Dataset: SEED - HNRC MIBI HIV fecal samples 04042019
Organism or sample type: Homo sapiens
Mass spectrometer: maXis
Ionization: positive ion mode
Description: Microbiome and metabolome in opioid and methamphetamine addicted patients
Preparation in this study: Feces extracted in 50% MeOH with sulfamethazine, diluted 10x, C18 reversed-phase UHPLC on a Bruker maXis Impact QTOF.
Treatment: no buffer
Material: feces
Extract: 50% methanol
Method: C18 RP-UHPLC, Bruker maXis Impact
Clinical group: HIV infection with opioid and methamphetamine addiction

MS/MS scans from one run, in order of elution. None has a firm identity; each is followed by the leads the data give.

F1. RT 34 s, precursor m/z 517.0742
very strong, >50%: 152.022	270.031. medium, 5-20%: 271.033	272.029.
Tentative composition C16H20F2N6NaO6S2+. Class: Nucleoside and nucleotide analogues. Estimated probability 0.90.

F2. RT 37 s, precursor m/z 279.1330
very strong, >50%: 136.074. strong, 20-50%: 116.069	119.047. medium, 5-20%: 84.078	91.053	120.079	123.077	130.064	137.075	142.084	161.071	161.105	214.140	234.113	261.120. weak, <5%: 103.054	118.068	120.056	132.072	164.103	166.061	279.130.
[M+H]+ of C14H18N2O4; a weak lead is tyrosyl-proline, NC(Cc1ccc(O)cc1)C(=O)N1CCCC1C(=O)O or something close to it. Estimated probability 0.58.
Peak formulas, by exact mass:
91.053: C7H7+
116.069: C5H10NO2+
119.047: C8H7O+
120.079: C8H10N+
130.064: C9H8N+
136.074: C8H10NO+
142.084: C7H12NO2+
161.071: C9H9N2O+
161.105: C10H13N2+
261.120: C14H17N2O3+ (loss of H2O)
279.130: precursor
Chance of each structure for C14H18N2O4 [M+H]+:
tyrosyl-proline, NC(Cc1ccc(O)cc1)C(=O)N1CCCC1C(=O)O (0.58)
something else (0.42)

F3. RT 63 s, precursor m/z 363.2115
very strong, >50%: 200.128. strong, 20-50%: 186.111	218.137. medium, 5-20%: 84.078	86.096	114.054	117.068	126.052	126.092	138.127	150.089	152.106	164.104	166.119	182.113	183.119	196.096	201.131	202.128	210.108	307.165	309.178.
Tentative composition C16H31N2O7+. Estimated probability 0.70.
Peak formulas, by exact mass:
86.096: C5H12N+
114.054: C5H8NO2+
117.068: C9H9+
126.052: C6H8NO2+
138.127: C9H16N+
150.089: C9H12NO+
152.106: C9H14NO+
166.119: C10H16NO+
186.111: C9H16NO3+
196.096: C10H14NO3+
200.128: C10H18NO3+
218.137: C10H20NO4+
309.178: C16H25N2O4+ (loss of 3 H2O)
Chance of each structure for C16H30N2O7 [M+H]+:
CC(C)C(NC(=O)C(NCC1(O)OCCC(O)C1O)C(C)C)C(=O)O (in silico) (0.17)
something else (0.83)

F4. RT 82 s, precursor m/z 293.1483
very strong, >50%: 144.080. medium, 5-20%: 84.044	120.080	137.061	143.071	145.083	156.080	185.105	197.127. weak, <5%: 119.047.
Tentative composition C15H21N2O4+. Estimated probability 0.66.
Peak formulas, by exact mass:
84.044: C4H6NO+
119.047: C8H7O+
120.080: C8H10N+
143.071: C7H11O3+
144.080: C10H10N+
156.080: C11H10N+
185.105: C12H13N2+
197.127: C10H17N2O2+ (loss of C5H4O2)
Chance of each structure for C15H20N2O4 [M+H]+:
NCCc1cn(C2OC(CO)C(O)C2O)c2ccccc12 (in silico) (0.15)
something else (0.85)

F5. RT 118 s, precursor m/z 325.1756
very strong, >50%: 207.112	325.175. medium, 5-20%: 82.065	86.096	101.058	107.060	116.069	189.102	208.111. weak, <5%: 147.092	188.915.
Tentative composition C16H25N2O5+. A better scan would help confirm this. Estimated probability 0.74.
Peak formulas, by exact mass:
82.065: C5H8N+
86.096: C5H12N+
101.058: C5H9O2+
107.060: C6H7N2+
116.069: C5H10NO2+
189.102: C11H13N2O+
207.112: C11H15N2O2+
208.111: C15H14N+
325.175: precursor

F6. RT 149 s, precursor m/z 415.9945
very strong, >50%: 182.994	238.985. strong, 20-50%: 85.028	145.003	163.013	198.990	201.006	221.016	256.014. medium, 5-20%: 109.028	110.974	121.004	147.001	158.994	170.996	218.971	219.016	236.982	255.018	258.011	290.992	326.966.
Reads as metal adduct ion. Estimated probability 0.68.

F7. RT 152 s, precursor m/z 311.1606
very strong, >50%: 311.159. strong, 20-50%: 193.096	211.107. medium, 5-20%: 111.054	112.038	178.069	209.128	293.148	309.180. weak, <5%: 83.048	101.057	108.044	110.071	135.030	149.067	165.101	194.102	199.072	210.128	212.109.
Tentative composition C15H23N2O5+. Estimated probability 0.59.
Peak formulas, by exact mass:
83.048: C5H7O+
108.044: C6H6NO+
111.054: C5H7N2O+
112.038: C5H6NO2+
165.101: C9H13N2O+
178.069: C6H12NO5+
193.096: C10H13N2O2+
194.102: C7H16NO5+
199.072: C13H11O2+
209.128: C11H17N2O2+
211.107: C10H15N2O3+
293.148: C15H21N2O4+ (loss of H2O)
311.159: precursor

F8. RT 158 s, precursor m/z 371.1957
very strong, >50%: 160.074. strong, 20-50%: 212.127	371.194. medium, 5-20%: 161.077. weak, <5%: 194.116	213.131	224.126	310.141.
Likely formula C21H26N2O4 ([M+H]+, ion C21H27N2O4+). Class: Yohimbine alkaloids. Estimated probability 0.99.
Peak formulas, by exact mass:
160.074: C10H10NO+
212.127: C11H18NO3+
371.194: precursor
Chance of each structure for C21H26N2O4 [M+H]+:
COC(=O)C1C(O)CCC2CN3CCc4c([nH]c5ccc(O)cc45)C3CC21 (0.06)
COC(=O)C1C(O)CCC2CN3CCc4c(n(O)c5ccccc45)C3CC21 (0.04)
something else (0.90)

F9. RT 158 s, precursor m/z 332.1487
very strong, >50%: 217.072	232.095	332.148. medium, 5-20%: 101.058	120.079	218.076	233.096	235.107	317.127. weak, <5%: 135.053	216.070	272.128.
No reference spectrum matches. No confident formula.

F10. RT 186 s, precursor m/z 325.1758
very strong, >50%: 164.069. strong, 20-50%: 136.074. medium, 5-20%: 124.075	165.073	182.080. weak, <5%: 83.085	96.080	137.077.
Tentative composition C19H26NaO3+. Another ion of the same compound would help confirm this. Some main peaks are unassigned, so the spectrum may be mixed.

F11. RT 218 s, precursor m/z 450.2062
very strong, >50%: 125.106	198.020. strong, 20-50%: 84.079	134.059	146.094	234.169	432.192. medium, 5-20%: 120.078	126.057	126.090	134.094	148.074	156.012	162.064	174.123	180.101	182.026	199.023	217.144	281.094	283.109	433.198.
Likely formula C22H31N3O5S ([M+H]+, ion C22H32N3O5S+). Class: Benzene and substituted derivatives. A better scan would help confirm this. Estimated probability 0.73.
Peak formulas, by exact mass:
84.079: C5H10N+
120.078: C8H10N+
125.106: C7H13N2+
126.090: C7H12NO+
134.059: C8H8NO+
134.094: C9H12N+
146.094: C10H12N+
148.074: C9H10NO+
156.012: C6H6NO2S+
162.064: C8H8N3O+
180.101: C10H14NO2+
182.026: C8H8NO2S+
198.020: C8H8NO3S+
234.169: C11H24NO4+
281.094: C13H17N2O3S+
432.192: C22H30N3O4S+ (loss of H2O)
Chance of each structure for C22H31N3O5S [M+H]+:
CC(=O)Nc1ccc(S(=O)(=O)N(CC(O)C(N)Cc2ccccc2)CC(C)(C)O)cc1 (in silico) (0.10)
CC(=O)Nc1ccc(S(=O)(=O)N(CC(C)CO)CC(O)C(N)Cc2ccccc2)cc1 (in silico) (0.03)
something else (0.87)

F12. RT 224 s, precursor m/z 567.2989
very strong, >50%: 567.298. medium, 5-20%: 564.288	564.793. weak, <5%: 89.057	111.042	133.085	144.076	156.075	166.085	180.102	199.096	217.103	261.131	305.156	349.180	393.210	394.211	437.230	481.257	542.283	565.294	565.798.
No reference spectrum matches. No confident formula. Fragments with one fitting formula: 89.057 C4H9O2+. Often a marker: 89.057 (polyethylene glycol unit); isomers are possible.

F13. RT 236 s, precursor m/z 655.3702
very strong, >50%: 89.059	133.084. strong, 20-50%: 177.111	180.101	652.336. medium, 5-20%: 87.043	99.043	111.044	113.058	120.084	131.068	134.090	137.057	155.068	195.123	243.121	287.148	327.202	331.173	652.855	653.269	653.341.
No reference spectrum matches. No confident formula. Fragments with one fitting formula: 89.059 C4H9O2+, 87.043 C4H7O2+. Often a marker: 89.059 (polyethylene glycol unit); isomers are possible.

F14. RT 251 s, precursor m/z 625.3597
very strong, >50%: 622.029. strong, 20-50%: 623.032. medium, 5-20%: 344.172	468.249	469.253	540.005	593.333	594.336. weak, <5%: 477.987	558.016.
Composition C34H49N4O7+; not identified further. A better scan would help confirm this. Some main peaks are unassigned, so the spectrum may be mixed.

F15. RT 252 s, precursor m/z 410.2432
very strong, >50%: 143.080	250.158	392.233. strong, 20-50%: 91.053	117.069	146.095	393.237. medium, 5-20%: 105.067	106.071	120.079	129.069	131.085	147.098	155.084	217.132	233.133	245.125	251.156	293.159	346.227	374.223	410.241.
Likely formula C24H31N3O3 ([M+H]+, ion C24H32N3O3+). Estimated probability 0.80.
Peak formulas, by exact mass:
91.053: C7H7+
105.067: C8H9+
117.069: C9H9+
120.079: C8H10N+
129.069: C10H9+
131.085: C10H11+
143.080: C6H11N2O2+
146.095: C10H12N+
155.084: C12H11+
217.132: C13H17N2O+
245.125: C14H17N2O2+
250.158: C18H20N+
293.159: C19H21N2O+
346.227: C23H28N3+ (loss of CH2O2 + H2O)
374.223: C24H28N3O+ (loss of 2 H2O)
392.233: C24H30N3O2+ (loss of H2O)
410.241: precursor
